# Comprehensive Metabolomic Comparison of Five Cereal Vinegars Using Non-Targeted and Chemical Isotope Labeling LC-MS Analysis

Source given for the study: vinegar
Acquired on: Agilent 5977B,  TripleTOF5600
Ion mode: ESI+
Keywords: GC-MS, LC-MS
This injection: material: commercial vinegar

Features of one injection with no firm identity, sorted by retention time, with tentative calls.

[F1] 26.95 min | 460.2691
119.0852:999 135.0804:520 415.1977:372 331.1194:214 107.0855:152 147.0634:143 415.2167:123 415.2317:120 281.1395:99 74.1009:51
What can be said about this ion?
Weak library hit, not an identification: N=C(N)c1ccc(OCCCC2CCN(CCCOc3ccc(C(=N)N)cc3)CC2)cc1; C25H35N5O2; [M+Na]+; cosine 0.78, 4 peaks. Tentative formulas, best first: C26H38NO6+ 0.49. Low-mass fragments fit 119.0852 C9H11+, 107.0855 C8H11+.

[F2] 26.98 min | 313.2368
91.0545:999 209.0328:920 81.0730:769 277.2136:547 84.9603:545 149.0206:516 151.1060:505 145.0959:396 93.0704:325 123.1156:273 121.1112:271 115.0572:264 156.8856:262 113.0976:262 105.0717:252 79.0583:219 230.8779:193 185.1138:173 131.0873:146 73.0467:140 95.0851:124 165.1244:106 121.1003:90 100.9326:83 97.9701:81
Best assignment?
Likely formula C18H32O4 ([M+H]+, ion C18H33O4+). Some main peaks are unassigned, so the spectrum may be mixed.

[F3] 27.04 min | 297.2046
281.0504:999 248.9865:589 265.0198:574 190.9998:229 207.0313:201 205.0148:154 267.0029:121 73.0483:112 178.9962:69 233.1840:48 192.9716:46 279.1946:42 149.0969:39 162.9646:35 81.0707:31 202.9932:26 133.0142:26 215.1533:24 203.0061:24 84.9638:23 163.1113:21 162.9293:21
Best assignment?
Reads as siloxane background ion. Estimated probability 0.95.

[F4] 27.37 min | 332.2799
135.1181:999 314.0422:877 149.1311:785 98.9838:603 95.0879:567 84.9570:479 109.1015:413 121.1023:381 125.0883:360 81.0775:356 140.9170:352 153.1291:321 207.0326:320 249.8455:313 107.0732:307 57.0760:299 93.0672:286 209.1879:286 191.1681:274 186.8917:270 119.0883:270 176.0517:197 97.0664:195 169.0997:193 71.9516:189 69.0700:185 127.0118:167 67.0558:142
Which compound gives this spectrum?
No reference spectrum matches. No confident formula. Low-mass fragments fit 121.1023 C9H13+, 109.1015 C8H13+, 69.0700 C5H9+.

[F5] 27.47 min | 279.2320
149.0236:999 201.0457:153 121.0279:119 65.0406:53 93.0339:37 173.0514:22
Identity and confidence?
Ion formula probably C18H31O2+. The call may need more than this one scan. Some main peaks are unassigned, so the spectrum may be mixed.

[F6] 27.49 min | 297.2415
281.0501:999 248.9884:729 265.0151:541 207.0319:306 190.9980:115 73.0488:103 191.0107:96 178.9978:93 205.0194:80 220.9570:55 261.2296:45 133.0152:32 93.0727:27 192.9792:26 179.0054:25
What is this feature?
Reads as siloxane background ion. Estimated probability 0.95.

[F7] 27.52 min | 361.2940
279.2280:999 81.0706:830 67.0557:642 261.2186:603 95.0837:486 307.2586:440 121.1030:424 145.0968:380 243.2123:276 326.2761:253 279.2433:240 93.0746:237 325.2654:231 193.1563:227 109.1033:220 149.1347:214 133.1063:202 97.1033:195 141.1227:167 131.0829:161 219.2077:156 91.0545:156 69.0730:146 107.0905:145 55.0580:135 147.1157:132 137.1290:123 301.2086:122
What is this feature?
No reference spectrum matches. No confident formula. Low-mass fragments fit 145.0968 C6H13N2O2+, 91.0545 C7H7+, 81.0706 C6H9+.

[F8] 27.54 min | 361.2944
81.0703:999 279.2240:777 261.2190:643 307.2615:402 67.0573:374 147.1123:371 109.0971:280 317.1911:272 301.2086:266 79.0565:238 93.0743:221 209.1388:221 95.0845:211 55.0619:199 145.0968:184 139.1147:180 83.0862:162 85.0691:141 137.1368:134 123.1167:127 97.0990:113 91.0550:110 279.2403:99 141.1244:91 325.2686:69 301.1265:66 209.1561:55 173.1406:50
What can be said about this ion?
Ion formula probably C20H41O5+. Some main peaks are unassigned, so the spectrum may be mixed.

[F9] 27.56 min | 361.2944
279.2309:999[C18H31O2+ (C2H10O3 lost)] 307.2639:460[C20H35O2+ (3 H2O lost)] 95.0869:341 131.0851:317[C10H11+] 301.2028:228 109.0985:213 147.1172:212[C11H15+] 123.1197:194 243.2133:182 81.0712:171[C6H9+] 93.0685:169 79.0563:156 261.2317:141 173.1294:115 84.9585:107 325.2672:105 77.0390:102[C6H5+] 135.1148:102 301.1228:101 97.0656:86[C6H9O+] 137.1359:68 107.0840:60 315.2173:52 55.0571:43 145.1010:35 135.1217:34 67.0541:24
What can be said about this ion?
Ion formula probably C20H41O5+. Estimated probability 0.59.

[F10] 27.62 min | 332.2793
279.2307:999[C18H31O2+ (2 H2O + NH3 lost)] 314.0396:185 67.0539:171[C5H7+] 79.0539:163[C6H7+] 121.1023:144[C9H13+] 145.1045:94 139.1189:92 261.2261:84 109.1038:82 171.1049:68 135.1141:61 97.0608:51 93.0692:50[C7H9+] 95.0887:38 111.1207:28
What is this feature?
Ion formula probably C18H38NO4+. Estimated probability 0.60.

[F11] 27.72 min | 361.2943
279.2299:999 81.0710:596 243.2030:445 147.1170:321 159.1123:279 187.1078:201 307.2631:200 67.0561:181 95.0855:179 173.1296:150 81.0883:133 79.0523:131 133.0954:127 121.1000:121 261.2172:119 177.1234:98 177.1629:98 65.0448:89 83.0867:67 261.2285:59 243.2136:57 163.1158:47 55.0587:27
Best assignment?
Ion formula probably C20H41O5+.

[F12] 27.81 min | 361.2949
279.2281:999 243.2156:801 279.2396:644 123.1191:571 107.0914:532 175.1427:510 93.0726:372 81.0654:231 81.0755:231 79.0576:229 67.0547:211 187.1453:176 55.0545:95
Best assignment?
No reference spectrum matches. No confident formula. Low-mass fragments fit 67.0547 C5H7+, 55.0545 C4H7+.

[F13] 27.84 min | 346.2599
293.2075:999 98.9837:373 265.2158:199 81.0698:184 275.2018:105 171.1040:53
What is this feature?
Ion formula probably C18H36NO5+. This scan alone may not settle the call. Some main peaks are unassigned, so the spectrum may be mixed.

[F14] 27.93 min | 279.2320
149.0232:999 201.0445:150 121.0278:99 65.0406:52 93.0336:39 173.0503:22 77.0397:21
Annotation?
Ion formula probably C18H31O2+. The call may need more than this one scan. Some main peaks are unassigned, so the spectrum may be mixed.

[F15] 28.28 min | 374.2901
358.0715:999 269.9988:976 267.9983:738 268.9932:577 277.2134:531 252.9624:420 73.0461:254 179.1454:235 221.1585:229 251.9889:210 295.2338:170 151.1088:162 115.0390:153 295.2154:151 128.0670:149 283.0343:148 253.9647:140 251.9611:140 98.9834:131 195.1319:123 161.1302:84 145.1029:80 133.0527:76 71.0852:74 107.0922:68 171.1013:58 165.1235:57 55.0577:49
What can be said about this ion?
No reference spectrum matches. No confident formula. Low-mass fragments fit 115.0390 C5H7O3+, 71.0852 C5H11+.

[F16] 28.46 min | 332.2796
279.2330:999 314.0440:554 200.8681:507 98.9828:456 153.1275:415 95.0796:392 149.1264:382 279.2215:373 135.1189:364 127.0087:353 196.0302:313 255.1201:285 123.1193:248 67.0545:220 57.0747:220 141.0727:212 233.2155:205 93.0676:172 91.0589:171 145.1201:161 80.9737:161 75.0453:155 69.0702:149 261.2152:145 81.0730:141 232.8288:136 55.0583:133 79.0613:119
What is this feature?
Ion formula probably C18H38NO4+. Some main peaks are unassigned, so the spectrum may be mixed.

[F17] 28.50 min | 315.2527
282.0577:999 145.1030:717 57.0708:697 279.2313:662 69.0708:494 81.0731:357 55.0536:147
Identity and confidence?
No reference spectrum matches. No confident formula. Losses from the precursor: 2 H2O to 279.2313. Low-mass fragments fit 69.0708 C5H9+, 57.0708 C4H9+, 55.0536 C4H7+.

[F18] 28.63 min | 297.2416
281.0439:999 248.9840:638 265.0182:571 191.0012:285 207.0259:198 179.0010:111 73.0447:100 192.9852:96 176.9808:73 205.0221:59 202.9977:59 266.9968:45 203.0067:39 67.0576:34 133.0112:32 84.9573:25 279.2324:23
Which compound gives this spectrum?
Reads as siloxane background ion. This scan alone may not settle the call. Estimated probability 0.93.

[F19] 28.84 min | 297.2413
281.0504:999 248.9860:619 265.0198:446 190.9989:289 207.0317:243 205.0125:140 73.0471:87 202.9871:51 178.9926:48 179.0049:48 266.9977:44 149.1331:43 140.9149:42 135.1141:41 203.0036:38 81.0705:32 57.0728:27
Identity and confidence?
Reads as siloxane background ion. Estimated probability 0.95.
